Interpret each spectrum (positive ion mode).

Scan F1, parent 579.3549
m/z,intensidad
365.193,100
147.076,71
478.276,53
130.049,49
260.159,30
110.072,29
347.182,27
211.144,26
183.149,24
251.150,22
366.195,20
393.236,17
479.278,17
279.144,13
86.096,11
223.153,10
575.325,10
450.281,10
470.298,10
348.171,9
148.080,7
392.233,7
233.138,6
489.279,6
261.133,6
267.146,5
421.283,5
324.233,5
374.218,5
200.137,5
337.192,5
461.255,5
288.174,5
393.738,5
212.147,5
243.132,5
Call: By mass alone: 147.076 C5H11N2O3+, 130.049 C5H8NO3+, 86.096 C5H12N+. It comes off at 258 s.

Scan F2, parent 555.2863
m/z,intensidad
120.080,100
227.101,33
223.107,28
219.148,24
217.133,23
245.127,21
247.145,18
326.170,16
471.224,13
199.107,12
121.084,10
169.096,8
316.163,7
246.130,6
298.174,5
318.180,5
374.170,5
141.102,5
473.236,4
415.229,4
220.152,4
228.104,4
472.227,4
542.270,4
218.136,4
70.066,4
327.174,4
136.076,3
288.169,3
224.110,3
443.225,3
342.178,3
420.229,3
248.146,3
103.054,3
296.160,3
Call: By mass alone: 120.080 C8H10N+. Possible markers: 120.080 (phenylalanine immonium). Candidate ion formulas, none certain: C22H43N4O12+ (score 0.11, explains 92%). It comes off at 263 s.

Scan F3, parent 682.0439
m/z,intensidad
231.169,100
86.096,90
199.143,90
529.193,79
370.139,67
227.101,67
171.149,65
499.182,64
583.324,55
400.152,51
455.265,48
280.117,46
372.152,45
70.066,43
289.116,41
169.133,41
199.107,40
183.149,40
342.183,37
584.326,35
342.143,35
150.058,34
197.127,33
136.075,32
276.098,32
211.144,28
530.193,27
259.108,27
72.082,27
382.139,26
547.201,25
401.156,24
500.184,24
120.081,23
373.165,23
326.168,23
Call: By mass alone: 171.149 C9H19N2O+, 120.081 C8H10N+, 86.096 C5H12N+. Possible markers: 120.081 (phenylalanine immonium), 86.096 (leucine or isoleucine immonium). It comes off at 263 s.

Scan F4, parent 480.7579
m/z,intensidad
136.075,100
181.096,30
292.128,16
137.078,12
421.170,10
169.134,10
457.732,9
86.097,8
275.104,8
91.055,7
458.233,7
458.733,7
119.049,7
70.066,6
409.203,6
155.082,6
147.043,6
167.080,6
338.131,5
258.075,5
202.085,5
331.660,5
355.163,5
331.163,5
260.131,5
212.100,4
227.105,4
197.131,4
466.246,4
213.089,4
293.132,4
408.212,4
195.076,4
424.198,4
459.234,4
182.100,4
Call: By mass alone: 169.134 C9H17N2O+, 91.055 C7H7+, 86.097 C5H12N+. It comes off at 265 s.

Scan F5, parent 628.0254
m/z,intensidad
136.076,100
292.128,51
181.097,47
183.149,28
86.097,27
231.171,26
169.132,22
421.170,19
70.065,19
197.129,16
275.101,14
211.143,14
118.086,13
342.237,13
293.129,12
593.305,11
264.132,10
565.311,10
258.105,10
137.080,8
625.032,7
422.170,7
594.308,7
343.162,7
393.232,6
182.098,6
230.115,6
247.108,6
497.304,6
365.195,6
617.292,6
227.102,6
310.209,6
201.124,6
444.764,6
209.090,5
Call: By mass alone: 136.076 C8H10NO+, 118.086 C5H12NO2+, 70.065 C4H8N+. Possible markers: 136.076 (tyrosine immonium), 70.065 (proline immonium). It comes off at 266 s.

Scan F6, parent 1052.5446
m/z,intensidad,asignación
491.249,100,
735.369,76,
1052.544,53,precursor
326.170,39,
736.374,33,
227.102,29,C10H15N2O4+
492.253,28,
806.406,20,
570.293,16,
471.224,16,
887.464,14,
562.302,14,
245.127,13,C14H17N2O2+
318.181,12,C17H24N3O3+
217.133,10,C13H17N2O+
247.143,10,C14H19N2O2+
316.165,10,C17H22N3O3+
807.409,9,
534.307,9,
737.375,8,
473.238,8,
788.400,7,
415.234,7,
327.174,7,
638.315,6,
888.468,6,
265.154,6,C14H21N2O3+
120.080,6,C8H10N+
542.296,5,
571.294,5,
641.327,5,
199.105,5,
219.149,5,C13H19N2O+
563.303,5,
542.262,4,
296.160,4,
Call: [M+H]+ of C55H73N9O12; a weak lead is CC(NC(=O)C(NC(=O)C(N)Cc1ccccc1)C(C)C)C(=O)N1CCCC1C(=O)NC(Cc1ccccc1)C(=O)N1CCCC1C(=O)NC(CCC(=O)O)C(=O)NC(C(=O)NC(Cc1ccccc1)C(=O)O)C(C)C or something close to it. Likely class: Carboxylic acids and derivatives. It comes off at 268 s.
Possible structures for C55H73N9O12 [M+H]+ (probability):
  CC(NC(=O)C(NC(=O)C(N)Cc1ccccc1)C(C)C)C(=O)N1CCCC1C(=O)NC(Cc1ccccc1)C(=O)N1CCCC1C(=O)NC(CCC(=O)O)C(=O)NC(C(=O)NC(Cc1ccccc1)C(=O)O)C(C)C (0.67)
  something else (0.33)

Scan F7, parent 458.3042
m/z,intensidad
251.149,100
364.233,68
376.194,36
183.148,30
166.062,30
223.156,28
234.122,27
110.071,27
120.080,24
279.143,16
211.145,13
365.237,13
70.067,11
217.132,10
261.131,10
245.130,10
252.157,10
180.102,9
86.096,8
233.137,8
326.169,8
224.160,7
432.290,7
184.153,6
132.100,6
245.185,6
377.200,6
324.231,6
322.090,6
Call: By mass alone: 120.080 C8H10N+, 110.071 C5H8N3+, 86.096 C5H12N+. Possible markers: 120.080 (phenylalanine immonium), 110.071 (histidine immonium). It comes off at 269 s.

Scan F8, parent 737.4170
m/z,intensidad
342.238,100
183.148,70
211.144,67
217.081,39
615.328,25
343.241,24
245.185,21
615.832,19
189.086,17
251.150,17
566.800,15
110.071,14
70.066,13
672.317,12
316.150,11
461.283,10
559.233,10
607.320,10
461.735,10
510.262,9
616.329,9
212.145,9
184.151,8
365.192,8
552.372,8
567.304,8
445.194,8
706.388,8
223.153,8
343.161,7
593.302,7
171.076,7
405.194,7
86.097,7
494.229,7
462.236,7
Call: By mass alone: 171.076 C7H11N2O3+, 86.097 C5H12N+. It comes off at 269 s.

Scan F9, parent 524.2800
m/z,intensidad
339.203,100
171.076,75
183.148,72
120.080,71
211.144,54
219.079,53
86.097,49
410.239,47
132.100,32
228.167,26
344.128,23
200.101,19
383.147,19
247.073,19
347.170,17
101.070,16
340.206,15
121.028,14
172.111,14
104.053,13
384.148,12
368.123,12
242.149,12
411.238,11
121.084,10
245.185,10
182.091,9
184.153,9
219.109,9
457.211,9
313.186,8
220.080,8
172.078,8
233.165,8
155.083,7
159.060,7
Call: By mass alone: 171.076 C7H11N2O3+, 120.080 C8H10N+, 101.070 C4H9N2O+. Possible markers: 120.080 (phenylalanine immonium). It comes off at 276 s.

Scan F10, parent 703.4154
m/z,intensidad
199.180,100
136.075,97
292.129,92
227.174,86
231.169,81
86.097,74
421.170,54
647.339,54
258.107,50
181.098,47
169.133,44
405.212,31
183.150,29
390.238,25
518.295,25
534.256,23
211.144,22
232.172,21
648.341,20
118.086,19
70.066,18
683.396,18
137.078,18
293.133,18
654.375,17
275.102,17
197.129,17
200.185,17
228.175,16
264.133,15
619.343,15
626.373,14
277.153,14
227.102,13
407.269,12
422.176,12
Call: By mass alone: 118.086 C5H12NO2+, 86.097 C5H12N+. Possible markers: 86.097 (leucine or isoleucine immonium). It comes off at 278 s.

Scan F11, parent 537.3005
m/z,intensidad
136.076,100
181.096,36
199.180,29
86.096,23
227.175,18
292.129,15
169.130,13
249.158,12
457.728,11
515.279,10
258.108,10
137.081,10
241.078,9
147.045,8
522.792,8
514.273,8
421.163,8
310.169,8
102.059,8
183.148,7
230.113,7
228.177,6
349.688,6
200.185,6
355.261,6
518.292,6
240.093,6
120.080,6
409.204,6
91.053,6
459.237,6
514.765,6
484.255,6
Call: By mass alone: 136.076 C8H10NO+, 120.080 C8H10N+, 86.096 C5H12N+. Possible markers: 136.076 (tyrosine immonium), 86.096 (leucine or isoleucine immonium). It comes off at 278 s.

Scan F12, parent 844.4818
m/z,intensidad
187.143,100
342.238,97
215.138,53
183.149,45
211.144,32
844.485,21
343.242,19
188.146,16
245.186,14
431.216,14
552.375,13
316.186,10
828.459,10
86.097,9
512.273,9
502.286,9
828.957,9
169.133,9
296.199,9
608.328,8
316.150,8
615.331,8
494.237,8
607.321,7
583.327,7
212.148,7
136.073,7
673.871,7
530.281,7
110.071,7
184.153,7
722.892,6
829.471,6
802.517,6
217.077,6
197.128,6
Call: By mass alone: 86.097 C5H12N+. It comes off at 278 s.

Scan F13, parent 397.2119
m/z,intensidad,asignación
272.126,100,C16H18NO3+
273.132,24,
165.016,14,
327.232,12,
253.195,6,C19H25+
395.200,6,
240.047,6,
159.117,5,C12H15+
Call: Best ion formula, uncertain: C23H29N2O4+. A better scan would help confirm this. It comes off at 286 s.

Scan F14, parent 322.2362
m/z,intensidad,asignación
322.237,100,precursor
290.211,49,C18H28NO2+ (CH4O lost)
291.213,14,
179.131,12,
136.074,8,C8H10NO+
262.217,8,
122.060,5,C7H8NO+
178.122,4,C11H16NO+
123.066,4,
304.226,3,C19H30NO2+ (H2O lost)
192.135,3,
150.087,3,
Call: Likely formula C19H31NO3 ([M+H]+, ion C19H32NO3+). A better scan would help confirm this. It comes off at 289 s.
Possible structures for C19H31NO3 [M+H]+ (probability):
  Penicolinate D, COC(=O)c1ccc(CCCCCCCCCCC(C)O)cn1 (0.09)
  CCCCCCCCC1CCC(O)c2[nH]c(C)c(OC)c(=O)c21 (0.03)
  something else (0.88)

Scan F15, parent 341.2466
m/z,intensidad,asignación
341.247,100,precursor
171.117,53,C13H15+
173.132,36,C13H17+
185.130,33,
213.163,33,C16H21+
199.148,33,C15H19+
281.226,31,C21H29+ (C2H4O2 lost)
159.117,30,C12H15+
147.115,30,
145.099,26,
187.147,22,C14H19+
157.102,21,C12H13+
239.178,21,C18H23+
231.136,21,
119.086,20,C9H11+
105.070,20,C8H9+
107.085,20,C8H11+
133.100,19,C10H13+
121.102,19,C9H13+
131.087,14,
247.169,14,C16H23O2+ (C7H10 lost)
172.119,14,
197.128,14,
161.130,13,
323.236,13,C23H31O+ (H2O lost)
254.204,13,
279.212,13,C21H27+ (C2H6O2 lost)
91.055,12,
93.072,12,
227.176,11,
135.117,11,C10H15+
233.156,10,
214.169,10,
95.087,9,
215.141,9,
245.156,9,
Call: Likely formula C23H36O4 ([M+H-2H2O]+, ion C23H33O2+). It comes off at 291 s.
Possible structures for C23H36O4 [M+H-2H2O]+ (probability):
  CC(CC(=O)O)C1CCC2C3C=CC4CC(O)CCC4(C)C3CC(O)C12C (0.08)
  CC(CC(=O)O)C1C=CC2C3C(O)CC4CC(O)CCC4(C)C3CCC12C (in silico) (0.03)
  something else (0.89)

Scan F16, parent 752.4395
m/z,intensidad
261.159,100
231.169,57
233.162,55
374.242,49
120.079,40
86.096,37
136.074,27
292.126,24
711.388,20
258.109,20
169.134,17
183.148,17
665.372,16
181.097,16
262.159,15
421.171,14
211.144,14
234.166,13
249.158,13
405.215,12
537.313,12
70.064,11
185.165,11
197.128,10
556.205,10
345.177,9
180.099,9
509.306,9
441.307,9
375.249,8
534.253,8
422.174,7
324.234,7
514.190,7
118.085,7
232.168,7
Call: By mass alone: 169.134 C9H17N2O+, 86.096 C5H12N+, 70.064 C4H8N+. Possible markers: 86.096 (leucine or isoleucine immonium). It comes off at 293 s.

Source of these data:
Species: Mus musculus
MS platform: impact
Method: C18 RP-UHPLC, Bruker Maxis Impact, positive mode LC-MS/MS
Tags: GNPS, Metabolomics, mus musculus
